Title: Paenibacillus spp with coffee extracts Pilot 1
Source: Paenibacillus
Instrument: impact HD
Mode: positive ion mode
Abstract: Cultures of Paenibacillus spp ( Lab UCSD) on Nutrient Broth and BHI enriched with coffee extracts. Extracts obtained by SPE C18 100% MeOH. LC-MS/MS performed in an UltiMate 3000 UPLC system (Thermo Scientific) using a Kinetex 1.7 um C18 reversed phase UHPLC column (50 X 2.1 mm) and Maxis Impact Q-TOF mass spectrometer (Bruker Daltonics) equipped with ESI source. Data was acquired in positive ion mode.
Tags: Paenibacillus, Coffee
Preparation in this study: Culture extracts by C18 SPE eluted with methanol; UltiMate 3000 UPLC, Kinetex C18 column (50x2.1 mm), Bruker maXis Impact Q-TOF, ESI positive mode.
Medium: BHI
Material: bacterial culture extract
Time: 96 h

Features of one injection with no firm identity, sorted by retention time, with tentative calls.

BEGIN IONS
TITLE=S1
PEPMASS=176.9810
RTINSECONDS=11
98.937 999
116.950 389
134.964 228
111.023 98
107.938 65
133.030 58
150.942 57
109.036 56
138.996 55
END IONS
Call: Reads as inorganic or metal-containing ion.

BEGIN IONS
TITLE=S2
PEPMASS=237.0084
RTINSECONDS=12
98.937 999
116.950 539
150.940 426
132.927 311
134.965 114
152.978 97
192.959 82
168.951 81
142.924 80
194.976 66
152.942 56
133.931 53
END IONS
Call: Reads as inorganic or metal-containing ion.

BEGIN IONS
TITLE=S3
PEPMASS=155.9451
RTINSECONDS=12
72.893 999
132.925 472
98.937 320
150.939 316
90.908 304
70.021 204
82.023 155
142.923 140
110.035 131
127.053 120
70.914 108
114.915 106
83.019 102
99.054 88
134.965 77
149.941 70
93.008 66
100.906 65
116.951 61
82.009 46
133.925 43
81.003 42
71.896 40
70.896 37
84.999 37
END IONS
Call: Reads as inorganic or metal-containing ion.

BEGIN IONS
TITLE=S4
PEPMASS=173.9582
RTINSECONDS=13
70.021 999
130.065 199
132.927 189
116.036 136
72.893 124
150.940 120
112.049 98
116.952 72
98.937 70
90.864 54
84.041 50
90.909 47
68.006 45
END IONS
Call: Reads as inorganic or metal-containing ion. A better scan would help confirm this.

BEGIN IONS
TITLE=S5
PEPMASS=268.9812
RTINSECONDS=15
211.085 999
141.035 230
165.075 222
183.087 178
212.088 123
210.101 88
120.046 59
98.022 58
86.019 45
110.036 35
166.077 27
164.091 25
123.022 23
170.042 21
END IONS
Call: Reads as inorganic or metal-containing ion. A better scan would help confirm this.

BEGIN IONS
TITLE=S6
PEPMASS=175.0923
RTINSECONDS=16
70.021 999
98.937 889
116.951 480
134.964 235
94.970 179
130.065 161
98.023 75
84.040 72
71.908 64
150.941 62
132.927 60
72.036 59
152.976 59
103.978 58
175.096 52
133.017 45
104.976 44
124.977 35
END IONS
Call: No formula scored well. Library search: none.

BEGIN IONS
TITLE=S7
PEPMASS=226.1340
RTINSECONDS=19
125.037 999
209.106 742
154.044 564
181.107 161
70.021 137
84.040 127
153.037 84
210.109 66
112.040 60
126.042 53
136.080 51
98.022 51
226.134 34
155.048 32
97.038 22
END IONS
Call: Ion formula probably C14H16N3+. A better scan would help confirm this.

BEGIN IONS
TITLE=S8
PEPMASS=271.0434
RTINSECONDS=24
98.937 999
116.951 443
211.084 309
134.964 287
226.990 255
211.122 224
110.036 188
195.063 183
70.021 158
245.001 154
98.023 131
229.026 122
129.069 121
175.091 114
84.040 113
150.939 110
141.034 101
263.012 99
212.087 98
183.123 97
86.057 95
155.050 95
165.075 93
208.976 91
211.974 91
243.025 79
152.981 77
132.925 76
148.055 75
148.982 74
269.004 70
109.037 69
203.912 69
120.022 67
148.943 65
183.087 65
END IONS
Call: Low-mass fragments fit 98.023 C4H4NO2+. No formula scored well. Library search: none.

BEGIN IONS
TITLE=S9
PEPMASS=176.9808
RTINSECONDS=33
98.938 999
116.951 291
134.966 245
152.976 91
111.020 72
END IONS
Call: Reads as inorganic or metal-containing ion.

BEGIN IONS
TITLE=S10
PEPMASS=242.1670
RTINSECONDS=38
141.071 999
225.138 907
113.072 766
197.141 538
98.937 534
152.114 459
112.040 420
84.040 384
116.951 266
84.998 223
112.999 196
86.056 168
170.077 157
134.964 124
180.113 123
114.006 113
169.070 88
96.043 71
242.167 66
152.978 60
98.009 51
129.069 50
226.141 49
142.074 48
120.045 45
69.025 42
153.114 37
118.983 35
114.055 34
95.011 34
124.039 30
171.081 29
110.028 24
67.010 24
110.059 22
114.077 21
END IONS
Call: No formula scored well. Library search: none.

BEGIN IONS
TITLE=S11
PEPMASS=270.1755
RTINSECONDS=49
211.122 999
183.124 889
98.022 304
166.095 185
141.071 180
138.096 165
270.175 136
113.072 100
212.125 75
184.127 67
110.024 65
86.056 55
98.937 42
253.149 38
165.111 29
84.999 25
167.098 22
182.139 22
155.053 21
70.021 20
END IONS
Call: No formula scored well. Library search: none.

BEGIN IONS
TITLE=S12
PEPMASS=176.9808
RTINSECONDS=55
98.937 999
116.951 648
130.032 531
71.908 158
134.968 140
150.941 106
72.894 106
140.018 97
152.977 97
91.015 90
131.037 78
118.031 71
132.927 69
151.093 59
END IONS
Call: Reads as inorganic or metal-containing ion.

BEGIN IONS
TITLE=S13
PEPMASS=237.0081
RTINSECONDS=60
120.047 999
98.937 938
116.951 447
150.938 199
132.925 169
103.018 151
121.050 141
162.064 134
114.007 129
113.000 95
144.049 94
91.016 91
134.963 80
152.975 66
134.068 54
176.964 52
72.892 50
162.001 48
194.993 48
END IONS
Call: Reads as inorganic or metal-containing ion.

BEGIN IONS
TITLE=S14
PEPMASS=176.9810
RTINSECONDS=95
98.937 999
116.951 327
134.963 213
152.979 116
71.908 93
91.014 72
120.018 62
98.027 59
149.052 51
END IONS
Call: Reads as inorganic or metal-containing ion.

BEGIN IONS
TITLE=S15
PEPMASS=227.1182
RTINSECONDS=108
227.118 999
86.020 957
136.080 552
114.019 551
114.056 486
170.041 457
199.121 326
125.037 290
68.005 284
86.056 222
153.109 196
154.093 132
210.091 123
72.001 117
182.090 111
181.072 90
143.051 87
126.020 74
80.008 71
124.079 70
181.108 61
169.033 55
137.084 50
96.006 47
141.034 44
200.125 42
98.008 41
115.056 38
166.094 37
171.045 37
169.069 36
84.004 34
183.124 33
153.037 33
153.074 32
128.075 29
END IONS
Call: Precursor loses NH3 to 210.091. No formula scored well. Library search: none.

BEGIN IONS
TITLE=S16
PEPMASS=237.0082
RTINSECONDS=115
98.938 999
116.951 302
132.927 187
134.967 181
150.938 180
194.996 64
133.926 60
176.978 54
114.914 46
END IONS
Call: Reads as inorganic or metal-containing ion.
